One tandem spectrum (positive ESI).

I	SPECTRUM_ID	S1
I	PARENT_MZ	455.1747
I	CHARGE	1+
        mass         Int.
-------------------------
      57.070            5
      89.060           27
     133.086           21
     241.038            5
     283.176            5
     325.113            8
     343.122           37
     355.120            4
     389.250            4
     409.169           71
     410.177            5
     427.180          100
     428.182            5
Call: Mass differences fit CO to 427.180, CH2O2 to 409.169. Low-mass fragments fit 133.086 C6H13O3+, 89.060 C4H9O2+, 57.070 C4H9+. Possible markers: 133.086 (polyethylene glycol unit), 89.060 (polyethylene glycol unit). Retention 738 s.

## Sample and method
Acquired on: Q-Exactive plus
Study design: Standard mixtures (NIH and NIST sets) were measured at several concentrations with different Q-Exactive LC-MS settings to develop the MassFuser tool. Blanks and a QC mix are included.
Run details: method: MS1 resolution 35K, TOP4; material: NIH standard mixture; run type: standard; dose: concentration level 1
Project: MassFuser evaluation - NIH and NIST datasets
